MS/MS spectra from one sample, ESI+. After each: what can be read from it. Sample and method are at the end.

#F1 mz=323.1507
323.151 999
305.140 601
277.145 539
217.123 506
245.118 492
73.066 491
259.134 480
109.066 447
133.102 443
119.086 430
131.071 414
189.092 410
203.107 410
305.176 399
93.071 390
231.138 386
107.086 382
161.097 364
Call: Neutral losses: H2O to 305.140, CH2O2 to 277.145, CH2O2 + H2O to 259.134, C6H10O5 to 161.097. Tentative composition C17H23O6+. A better scan would help confirm this. (p = 0.70). Observed at 400 s.

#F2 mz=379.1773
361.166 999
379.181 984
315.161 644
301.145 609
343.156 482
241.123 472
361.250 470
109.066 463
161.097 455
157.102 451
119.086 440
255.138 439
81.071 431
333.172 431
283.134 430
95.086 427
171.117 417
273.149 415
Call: Neutral losses: H2O to 361.166, 2 H2O to 343.156, CH2O2 to 333.172, CH2O2 + H2O to 315.161. Ion C20H27O7+, likely [M+H]+ of C20H26O7; structure open. (p = 0.90). Observed at 402 s.

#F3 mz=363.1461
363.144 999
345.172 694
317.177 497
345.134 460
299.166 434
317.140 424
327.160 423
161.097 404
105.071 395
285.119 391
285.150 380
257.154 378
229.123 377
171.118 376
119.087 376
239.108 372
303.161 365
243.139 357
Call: Neutral losses: CH2O2 to 317.140. Main product ions: 345.134 C19H21O6+, 317.140 C18H21O5+, 161.097 C11H13O+. Ion C19H23O7+, likely [M+H]+ of C19H22O7; structure open. (p = 0.87). Observed at 404 s.
Candidates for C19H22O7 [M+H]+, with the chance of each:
7% Nagilactone C, CC(C)c1oc(=O)cc2c1C(O)C1OC(=O)C3(C)C(O)C4OC4C2(C)C13
4% CC1C(=O)OC2CC34C5OC(=O)C3(OC3OC(=O)C(C)C34C(C)C5C)C21
89% not listed

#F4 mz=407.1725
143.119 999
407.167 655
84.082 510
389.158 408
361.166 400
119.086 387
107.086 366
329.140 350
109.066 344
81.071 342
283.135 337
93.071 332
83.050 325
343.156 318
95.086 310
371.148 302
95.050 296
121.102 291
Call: Neutral losses: CH2O2 + H2O to 343.156. Fragments with one fitting formula: 119.086 C9H11+, 107.086 C8H11+, 84.082 C5H10N+. Often a marker: 84.082 (lysine or pipecolate immonium); isomers are possible. Formula: undetermined. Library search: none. Observed at 405 s.

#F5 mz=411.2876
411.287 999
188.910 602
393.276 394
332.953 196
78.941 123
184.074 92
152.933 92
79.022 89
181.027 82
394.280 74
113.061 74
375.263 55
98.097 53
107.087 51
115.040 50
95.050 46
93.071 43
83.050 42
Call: Neutral losses: H2O to 393.276. Tentative composition C22H39N2O5+. A better scan would help confirm this. Observed at 407 s.

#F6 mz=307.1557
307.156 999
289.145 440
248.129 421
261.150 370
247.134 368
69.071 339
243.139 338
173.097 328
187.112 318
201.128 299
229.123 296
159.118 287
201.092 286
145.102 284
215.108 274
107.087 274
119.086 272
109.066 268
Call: Neutral losses: H2O to 289.145, CH2O2 to 261.150, C2H4O2 to 247.134, CH2O2 + H2O to 243.139. Ion C17H23O5+, likely [M+H]+ of C17H22O5; structure open. (p = 0.70). Observed at 408 s.
Candidates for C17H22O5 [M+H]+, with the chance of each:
19% Tenulin, CC1CC2OC(=O)C3(C)C2C(OC3(C)O)C2(C)C(=O)C=CC12
81% not listed

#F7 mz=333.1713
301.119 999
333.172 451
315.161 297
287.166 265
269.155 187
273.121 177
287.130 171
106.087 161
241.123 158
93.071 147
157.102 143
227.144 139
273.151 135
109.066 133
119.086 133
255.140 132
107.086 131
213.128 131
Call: Neutral losses: H2O to 315.161, CH2O2 to 287.166, C2H6O to 287.130, CH2O2 + H2O to 269.155. Composition C19H25O5+; not identified further. (p = 1.00). Observed at 410 s.

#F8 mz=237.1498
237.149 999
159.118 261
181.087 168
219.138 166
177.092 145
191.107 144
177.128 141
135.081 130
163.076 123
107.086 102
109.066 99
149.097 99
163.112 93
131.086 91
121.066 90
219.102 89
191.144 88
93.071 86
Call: Neutral losses: CH2O2 to 191.144, C2H6O to 191.107, C4H8 to 181.087, C2H4O2 to 177.128. Peaks explained: 191.107 C12H15O2+, 181.087 C10H13O3+, 177.092 C11H13O2+, 159.118 C12H15+. Ion C14H21O3+, likely [M+H]+ of C14H20O3; structure open. (p = 0.88). Observed at 411 s.

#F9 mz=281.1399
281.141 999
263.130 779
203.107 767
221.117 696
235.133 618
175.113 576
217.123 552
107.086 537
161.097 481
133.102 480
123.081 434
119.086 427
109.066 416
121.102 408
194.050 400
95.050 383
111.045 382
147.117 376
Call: Neutral losses: H2O to 263.130, CH2O2 + H2O to 217.123, C6H10O5 to 119.086. Ion C15H21O5+, likely [M+H]+ of C15H20O5; structure open. (p = 0.89). Observed at 412 s.

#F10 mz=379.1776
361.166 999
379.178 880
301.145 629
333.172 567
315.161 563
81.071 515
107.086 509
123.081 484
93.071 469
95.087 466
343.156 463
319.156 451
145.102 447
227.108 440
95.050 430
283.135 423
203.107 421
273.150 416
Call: Neutral losses: H2O to 361.166, 2 H2O to 343.156, CH2O2 to 333.172, CH2O2 + H2O to 315.161. Assigned ions: 361.166 C20H25O6+, 333.172 C19H25O5+, 301.145 C18H21O4+. Ion C20H27O7+, likely [M+H]+ of C20H26O7; structure open. (p = 0.89). Observed at 413 s.

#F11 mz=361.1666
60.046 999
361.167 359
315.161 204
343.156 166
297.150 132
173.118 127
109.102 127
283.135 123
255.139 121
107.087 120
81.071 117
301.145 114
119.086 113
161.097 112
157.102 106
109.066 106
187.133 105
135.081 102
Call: Neutral losses: H2O to 343.156, CH2O2 to 315.161, C2H4O2 to 301.145, CH2O2 + H2O to 297.150. Peaks explained: 343.156 C20H23O5+, 315.161 C19H23O4+. Ion C20H25O6+, likely [M+H]+ of C20H24O6; structure open. (p = 0.89). Observed at 414 s.

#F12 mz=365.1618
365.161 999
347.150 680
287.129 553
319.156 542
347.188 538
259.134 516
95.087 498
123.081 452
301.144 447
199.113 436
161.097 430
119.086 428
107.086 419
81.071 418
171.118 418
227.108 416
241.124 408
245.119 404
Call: Neutral losses: CH2O2 to 319.156. Ion C19H25O7+, likely [M+H]+ of C19H24O7; structure open. (p = 0.84). Observed at 415 s.

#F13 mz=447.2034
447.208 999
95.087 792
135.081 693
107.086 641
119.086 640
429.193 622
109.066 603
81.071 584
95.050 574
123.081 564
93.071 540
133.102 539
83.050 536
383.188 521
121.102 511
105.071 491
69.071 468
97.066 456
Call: Neutral losses: H2O to 429.193, CH2O2 + H2O to 383.188. Main product ions: 429.193 C24H29O7+, 119.086 C9H11+, 109.066 C7H9O+, 107.086 C8H11+, 95.087 C7H11+, 81.071 C6H9+. Ion C24H31O8+, likely [M+H]+ of C24H30O8; structure open. (p = 0.72). Observed at 415 s.

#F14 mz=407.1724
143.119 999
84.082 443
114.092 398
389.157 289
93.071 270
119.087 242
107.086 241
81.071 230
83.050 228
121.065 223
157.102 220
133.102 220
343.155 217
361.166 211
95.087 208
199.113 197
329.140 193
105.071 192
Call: Neutral losses: CH2O2 to 361.166, CH2O2 + H2O to 343.155. Fragments with one fitting formula: 114.092 C6H12NO+, 93.071 C7H9+, 84.082 C5H10N+. Often a marker: 84.082 (lysine or pipecolate immonium); isomers are possible. Ranked ion formulas (unconfirmed): C22H23N4O4+ (95% of fragment height). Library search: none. Observed at 416 s.

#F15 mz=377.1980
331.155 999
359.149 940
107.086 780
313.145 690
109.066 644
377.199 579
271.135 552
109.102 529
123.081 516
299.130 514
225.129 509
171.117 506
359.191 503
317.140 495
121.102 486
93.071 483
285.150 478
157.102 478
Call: Neutral losses: C2H6O to 331.155. Assigned ions: 331.155 C19H23O5+, 313.145 C19H21O4+, 271.135 C17H19O3+, 109.102 C8H13+, 109.066 C7H9O+, 107.086 C8H11+. Ion C21H29O6+, likely [M+H]+ of C21H28O6; structure open. (p = 0.78). Observed at 416 s.

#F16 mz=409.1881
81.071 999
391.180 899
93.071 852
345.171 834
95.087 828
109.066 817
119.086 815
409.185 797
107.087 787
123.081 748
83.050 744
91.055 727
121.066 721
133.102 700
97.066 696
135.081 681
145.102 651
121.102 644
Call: Neutral losses: CH2O2 + H2O to 345.171. Assigned ions: 93.071 C7H9+, 81.071 C6H9+. Tentative composition C21H29O8+. (p = 0.58). Observed at 418 s.

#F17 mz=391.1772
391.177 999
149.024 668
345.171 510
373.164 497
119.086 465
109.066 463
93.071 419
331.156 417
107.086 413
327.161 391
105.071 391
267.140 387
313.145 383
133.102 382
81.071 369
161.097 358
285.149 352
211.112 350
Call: Neutral losses: CH2O2 to 345.171, C2H4O2 to 331.156, CH2O2 + H2O to 327.161, C6H12O6 to 211.112. Peaks explained: 345.171 C20H25O5+, 149.024 C8H5O3+, 119.086 C9H11+. Ion C21H27O7+, likely [M+H]+ of C21H26O7; structure open. (p = 0.84). Observed at 421 s.
Candidates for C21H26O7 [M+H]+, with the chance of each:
10% COC1=CC(O)C2CC3OC(=O)CC4C(C)=C(OC)C(=O)C(C2(C)C1=O)C34C
4% COC1=C(C)C2C(O)C(=O)OC3CC4C(C)C=C(O)C(=O)C4(C)C(C1=O)C32C
3% COC1=CCC2CC3OC(=O)CC4(O)C(C)=C(OC)C(=O)C(C2(C)C1=O)C34C (in silico)
83% not listed

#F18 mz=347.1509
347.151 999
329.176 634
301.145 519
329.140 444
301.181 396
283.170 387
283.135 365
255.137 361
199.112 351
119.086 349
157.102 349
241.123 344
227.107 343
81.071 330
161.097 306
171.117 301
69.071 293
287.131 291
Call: Neutral losses: H2O to 329.140, CH2O2 to 301.145, C2H4O2 to 287.131, CH2O2 + H2O to 283.135. Composition C19H23O6+; not identified further. A better scan would help confirm this. (p = 0.95). Observed at 421 s.

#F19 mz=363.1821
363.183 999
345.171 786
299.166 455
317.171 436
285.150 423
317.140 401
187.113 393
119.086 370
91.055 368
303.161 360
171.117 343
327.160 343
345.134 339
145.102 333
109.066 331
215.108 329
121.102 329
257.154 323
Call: Neutral losses: H2O to 345.171, C2H6O to 317.140, C2H4O2 to 303.161, CH2O2 + H2O to 299.166. Assigned ions: 345.171 C20H25O5+, 317.140 C18H21O5+, 299.166 C19H23O3+, 285.150 C18H21O3+, 187.113 C13H15O+, 119.086 C9H11+. Ion C20H27O6+, likely [M+H]+ of C20H26O6; structure open. (p = 0.84). Observed at 424 s.

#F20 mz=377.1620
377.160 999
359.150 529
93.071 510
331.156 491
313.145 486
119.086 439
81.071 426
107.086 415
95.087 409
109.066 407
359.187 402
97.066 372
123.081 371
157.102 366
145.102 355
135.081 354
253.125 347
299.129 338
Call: Neutral losses: CH2O2 to 331.156, CH2O2 + H2O to 313.145. Assigned ions: 359.150 C20H23O6+, 331.156 C19H23O5+, 313.145 C19H21O4+, 119.086 C9H11+, 93.071 C7H9+, 81.071 C6H9+. Ion C20H25O7+, likely [M+H]+ of C20H24O7; structure open. (p = 0.79). Observed at 432 s.

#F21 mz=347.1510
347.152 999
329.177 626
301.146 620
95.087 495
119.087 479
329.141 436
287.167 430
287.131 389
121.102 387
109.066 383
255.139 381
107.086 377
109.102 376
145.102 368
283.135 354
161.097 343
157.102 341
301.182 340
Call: Neutral losses: H2O to 329.141, CH2O2 to 301.146, C2H4O2 to 287.131, CH2O2 + H2O to 283.135. Composition C19H23O6+; not identified further. A better scan would help confirm this. (p = 0.96). Observed at 433 s.

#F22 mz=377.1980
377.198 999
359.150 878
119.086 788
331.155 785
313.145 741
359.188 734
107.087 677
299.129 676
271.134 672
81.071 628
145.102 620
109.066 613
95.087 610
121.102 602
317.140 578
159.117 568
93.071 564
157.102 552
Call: Neutral losses: H2O to 359.188, C2H6O to 331.155. Ion C21H29O6+, likely [M+H]+ of C21H28O6; structure open. (p = 0.78). Observed at 433 s.

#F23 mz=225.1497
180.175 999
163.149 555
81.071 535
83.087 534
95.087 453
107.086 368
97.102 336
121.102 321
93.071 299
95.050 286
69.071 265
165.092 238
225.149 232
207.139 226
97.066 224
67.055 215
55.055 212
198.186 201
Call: Neutral losses: H2O to 207.139. Fragments: 163.149 C12H19+, 81.071 C6H9+. Composition C13H21O3+; not identified further. (p = 0.98). Observed at 434 s.

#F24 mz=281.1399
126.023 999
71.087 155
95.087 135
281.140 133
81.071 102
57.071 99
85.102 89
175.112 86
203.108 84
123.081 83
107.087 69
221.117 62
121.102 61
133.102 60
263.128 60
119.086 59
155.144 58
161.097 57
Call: Composition C15H21O5+; not identified further. Some main peaks are unassigned, so the spectrum may be mixed. Observed at 438 s.

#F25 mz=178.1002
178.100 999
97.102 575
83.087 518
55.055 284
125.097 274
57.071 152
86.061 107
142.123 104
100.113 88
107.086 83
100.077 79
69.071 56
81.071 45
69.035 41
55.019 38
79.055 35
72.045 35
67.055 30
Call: Neutral losses: HCl to 142.123. Ion C8H17ClNO+, likely [M+H]+ of C8H16ClNO; structure open. (p = 0.89). Observed at 441 s.
Candidates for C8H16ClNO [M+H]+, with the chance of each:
34% 8-chlorooctanamide, NC(=O)CCCCCCCCl
6% 3-chlorooctanamide, CCCCCC(Cl)CC(N)=O
60% not listed

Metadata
Source given for the study: environmental samples
Preparation in this study: PPL solid-phase extraction of DOM; reversed-phase LC-MS/MS, mostly positive mode, on Orbitrap instruments (Q Exactive, Q Exactive HF, LTQ Orbitrap Elite, ID-X).
Study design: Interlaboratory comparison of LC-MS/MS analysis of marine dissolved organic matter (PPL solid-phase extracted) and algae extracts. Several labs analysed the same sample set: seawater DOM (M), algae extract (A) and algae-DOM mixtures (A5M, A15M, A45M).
Extract: PPL solid-phase extraction
Material: algae extract 45% in marine DOM
Method: laboratory 12
Study: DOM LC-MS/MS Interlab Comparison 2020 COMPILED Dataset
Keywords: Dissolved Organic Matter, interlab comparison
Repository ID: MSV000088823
